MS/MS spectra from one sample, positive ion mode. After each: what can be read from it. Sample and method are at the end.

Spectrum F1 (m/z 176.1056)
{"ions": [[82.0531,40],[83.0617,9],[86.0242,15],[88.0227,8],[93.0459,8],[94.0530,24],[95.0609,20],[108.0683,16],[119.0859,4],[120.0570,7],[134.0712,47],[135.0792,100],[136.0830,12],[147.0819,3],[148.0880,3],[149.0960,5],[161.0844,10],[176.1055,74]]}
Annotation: Best ion formula, uncertain: C9H15NNaO+. Another ion of the same compound would help confirm this. Elutes at 0.0 min.

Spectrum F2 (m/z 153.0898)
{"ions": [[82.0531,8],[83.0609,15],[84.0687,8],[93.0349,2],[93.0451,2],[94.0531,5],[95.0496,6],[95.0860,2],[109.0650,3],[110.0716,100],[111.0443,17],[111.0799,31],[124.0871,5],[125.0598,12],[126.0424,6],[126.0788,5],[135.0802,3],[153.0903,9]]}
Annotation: Ion C9H13O2+, likely [M+H]+ of C9H12O2; structure open. Elutes at 0.1 min.

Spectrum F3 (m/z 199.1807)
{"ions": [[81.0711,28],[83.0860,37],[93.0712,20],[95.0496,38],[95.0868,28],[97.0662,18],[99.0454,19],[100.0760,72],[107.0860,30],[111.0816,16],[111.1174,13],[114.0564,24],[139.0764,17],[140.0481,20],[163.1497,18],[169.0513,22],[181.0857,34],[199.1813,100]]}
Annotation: Ion formula C11H23N2O+; adduct and structure open. Another ion of the same compound would help confirm this. Elutes at 0.1 min.

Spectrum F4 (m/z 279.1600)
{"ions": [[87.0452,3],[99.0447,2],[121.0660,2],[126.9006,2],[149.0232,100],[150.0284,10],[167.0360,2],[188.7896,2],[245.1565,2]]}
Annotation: Tentatively Dibutyl phthalate, CCCCOC(=O)c1ccccc1C(=O)OCCCC or a related isomer (C16H22O4, [M+H]+). Likely class: Benzene and substituted derivatives. A better scan would help confirm this. Confidence 0.56. Elutes at 0.1 min.
Peak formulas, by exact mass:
m/z 149.0232 C8H5O3+
Candidates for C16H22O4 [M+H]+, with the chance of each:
0.56 Dibutyl phthalate, CCCCOC(=O)c1ccccc1C(=O)OCCCC
0.10 Diisobutyl phthalate, CC(C)COC(=O)c1ccccc1C(=O)OCC(C)C
0.34 not listed

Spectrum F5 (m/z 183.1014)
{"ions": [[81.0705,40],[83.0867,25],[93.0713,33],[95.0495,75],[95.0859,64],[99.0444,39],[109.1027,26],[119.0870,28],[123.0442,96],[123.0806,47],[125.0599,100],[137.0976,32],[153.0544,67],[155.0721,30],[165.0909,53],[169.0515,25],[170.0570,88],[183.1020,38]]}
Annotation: Ion C10H15O3+, likely [M+H]+ of C10H14O3; structure open. Confidence 0.85. Elutes at 0.2 min.
Peak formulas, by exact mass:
m/z 81.0705 C6H9+
m/z 95.0495 C6H7O+
m/z 95.0859 C7H11+
m/z 99.0444 C5H7O2+
m/z 123.0442 C7H7O2+
m/z 125.0599 C7H9O2+
m/z 153.0544 C8H9O3+
m/z 165.0909 C10H13O2+
m/z 183.1020 precursor

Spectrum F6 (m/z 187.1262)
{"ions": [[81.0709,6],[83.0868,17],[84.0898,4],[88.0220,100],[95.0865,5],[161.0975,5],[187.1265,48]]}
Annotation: Tentatively 3-cyclohexyl-1,1-dimethylthiourea, CN(C)C(=S)NC1CCCCC1 (C9H18N2S, [M+H]+). Confidence 0.65. Elutes at 0.2 min.
Peak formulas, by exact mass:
m/z 81.0709 C6H9+
m/z 88.0220 C3H6NS+
m/z 95.0865 C7H11+
m/z 187.1265 precursor
Candidates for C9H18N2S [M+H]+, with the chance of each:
0.65 3-cyclohexyl-1,1-dimethylthiourea, CN(C)C(=S)NC1CCCCC1
0.35 not listed

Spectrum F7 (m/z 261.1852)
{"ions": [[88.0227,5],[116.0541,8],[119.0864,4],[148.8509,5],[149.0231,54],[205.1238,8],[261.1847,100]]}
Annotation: Mass differences fit C4H8 to 205.1238. Low-mass fragments fit 119.0864 C9H11+. Elutes at 0.3 min.

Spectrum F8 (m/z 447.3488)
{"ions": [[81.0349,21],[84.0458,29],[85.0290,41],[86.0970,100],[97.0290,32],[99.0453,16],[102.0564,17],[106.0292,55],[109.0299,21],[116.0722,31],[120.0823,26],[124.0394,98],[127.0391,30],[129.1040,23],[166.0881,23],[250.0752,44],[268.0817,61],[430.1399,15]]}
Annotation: Low-mass fragments fit 127.0391 C6H7O3+, 124.0394 C6H6NO2+, 97.0290 C5H5O2+, 86.0970 C5H12N+, 85.0290 C4H5O2+. Possible markers: 86.0970 (leucine or isoleucine immonium). Elutes at 0.5 min.

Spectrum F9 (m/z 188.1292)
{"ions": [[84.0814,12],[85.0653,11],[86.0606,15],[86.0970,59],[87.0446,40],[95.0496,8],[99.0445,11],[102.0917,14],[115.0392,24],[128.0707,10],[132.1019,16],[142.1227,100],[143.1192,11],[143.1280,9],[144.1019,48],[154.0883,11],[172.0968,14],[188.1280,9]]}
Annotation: Ion C9H18NO3+, likely [M+H]+ of C9H17NO3; structure open. Confidence 0.81. Elutes at 0.5 min.
Peak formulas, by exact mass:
m/z 84.0814 C5H10N+
m/z 85.0653 C5H9O+
m/z 86.0606 C4H8NO+
m/z 86.0970 C5H12N+
m/z 87.0446 C4H7O2+
m/z 95.0496 C6H7O+
m/z 99.0445 C5H7O2+
m/z 102.0917 C5H12NO+
m/z 115.0392 C5H7O3+
m/z 128.0707 C6H10NO2+
m/z 132.1019 C6H14NO2+
m/z 142.1227 C8H16NO+
m/z 144.1019 C7H14NO2+
m/z 172.0968 C8H14NO3+
m/z 188.1280 precursor

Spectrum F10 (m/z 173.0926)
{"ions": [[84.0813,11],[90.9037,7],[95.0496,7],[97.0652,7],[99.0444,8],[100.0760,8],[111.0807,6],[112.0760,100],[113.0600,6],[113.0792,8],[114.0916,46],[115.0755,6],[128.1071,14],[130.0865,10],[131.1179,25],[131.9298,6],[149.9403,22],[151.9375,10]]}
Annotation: Ion C7H13N2O3+, likely [M+H]+ of C7H12N2O3; structure open. Confidence 0.83. Elutes at 0.5 min.
Peak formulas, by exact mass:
m/z 84.0813 C5H10N+
m/z 95.0496 C6H7O+
m/z 97.0652 C6H9O+
m/z 99.0444 C5H7O2+
m/z 100.0760 C5H10NO+
m/z 112.0760 C6H10NO+
m/z 113.0600 C6H9O2+
m/z 114.0916 C6H12NO+
m/z 115.0755 C6H11O2+
m/z 130.0865 C6H12NO2+

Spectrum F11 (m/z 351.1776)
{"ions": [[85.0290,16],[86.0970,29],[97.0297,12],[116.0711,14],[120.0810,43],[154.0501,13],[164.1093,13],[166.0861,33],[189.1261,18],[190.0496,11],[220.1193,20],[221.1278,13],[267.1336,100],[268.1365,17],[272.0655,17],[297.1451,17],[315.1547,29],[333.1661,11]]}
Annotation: Ion C14H27N2O8+, likely [M+H]+ of C14H26N2O8; structure open. A better scan would help confirm this. Confidence 0.76. Elutes at 0.5 min.
Peak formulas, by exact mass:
m/z 85.0290 C4H5O2+
m/z 86.0970 C5H12N+
m/z 116.0711 C5H10NO2+
m/z 120.0810 C8H10N+
m/z 154.0501 C7H8NO3+
m/z 166.0861 C9H12NO2+
m/z 190.0496 C10H8NO3+
m/z 221.1278 C12H17N2O2+
m/z 267.1336 C13H19N2O4+
m/z 297.1451 C14H21N2O5+
m/z 315.1547 C14H23N2O6+
m/z 333.1661 C14H25N2O7+

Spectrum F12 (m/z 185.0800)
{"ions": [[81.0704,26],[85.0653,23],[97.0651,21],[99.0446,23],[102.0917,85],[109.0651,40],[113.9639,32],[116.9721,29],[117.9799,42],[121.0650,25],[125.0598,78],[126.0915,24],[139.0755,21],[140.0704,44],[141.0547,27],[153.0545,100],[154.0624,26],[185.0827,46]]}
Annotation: Mass differences fit CH4O to 153.0545, CH2O2 to 139.0755, C2H4O2 to 125.0598, CH2O2 + H2O to 121.0650. Low-mass fragments fit 141.0547 C7H9O3+, 125.0598 C7H9O2+, 121.0650 C8H9O+, 109.0651 C7H9O+, 99.0446 C5H7O2+, 97.0651 C6H9O+, 85.0653 C5H9O+, 81.0704 C6H9+. Elutes at 0.5 min.

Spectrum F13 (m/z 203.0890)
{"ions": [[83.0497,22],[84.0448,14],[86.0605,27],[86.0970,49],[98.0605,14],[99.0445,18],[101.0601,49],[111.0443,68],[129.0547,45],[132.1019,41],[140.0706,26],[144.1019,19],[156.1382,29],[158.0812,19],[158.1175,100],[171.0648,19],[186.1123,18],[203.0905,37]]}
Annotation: Low-mass fragments fit 129.0547 C6H9O3+, 98.0605 C5H8NO+, 86.0605 C4H8NO+, 84.0448 C4H6NO+. Elutes at 0.5 min.

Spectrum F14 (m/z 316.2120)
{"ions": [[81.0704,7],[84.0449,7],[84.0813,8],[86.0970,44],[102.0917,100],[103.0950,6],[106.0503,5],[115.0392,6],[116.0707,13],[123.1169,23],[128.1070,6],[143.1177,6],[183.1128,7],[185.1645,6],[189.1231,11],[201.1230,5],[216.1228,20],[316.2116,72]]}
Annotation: Best ion formula, uncertain: C16H30NO5+. Confidence 0.66. Elutes at 0.6 min.
Peak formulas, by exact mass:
m/z 81.0704 C6H9+
m/z 84.0449 C4H6NO+
m/z 84.0813 C5H10N+
m/z 86.0970 C5H12N+
m/z 102.0917 C5H12NO+
m/z 106.0503 C3H8NO3+
m/z 115.0392 C5H7O3+
m/z 116.0707 C5H10NO2+
m/z 123.1169 C9H15+
m/z 128.1070 C7H14NO+
m/z 216.1228 C10H18NO4+
m/z 316.2116 precursor

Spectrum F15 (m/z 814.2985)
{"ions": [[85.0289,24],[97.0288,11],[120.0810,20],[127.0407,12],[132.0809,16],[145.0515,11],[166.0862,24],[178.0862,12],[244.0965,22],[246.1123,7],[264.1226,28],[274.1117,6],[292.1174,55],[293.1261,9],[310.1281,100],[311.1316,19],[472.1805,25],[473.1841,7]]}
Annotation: Low-mass fragments fit 132.0809 C9H10N+, 120.0810 C8H10N+, 97.0288 C5H5O2+, 85.0289 C4H5O2+. Possible markers: 120.0810 (phenylalanine immonium). Elutes at 0.6 min.

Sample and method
Source given for the study: environmental samples
MS platform: Q-Exactive
Preparation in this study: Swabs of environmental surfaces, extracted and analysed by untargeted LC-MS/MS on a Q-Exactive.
Setting: human habitat
Material: environmental swab
Title: MS Human Habitat Group 2
Tags: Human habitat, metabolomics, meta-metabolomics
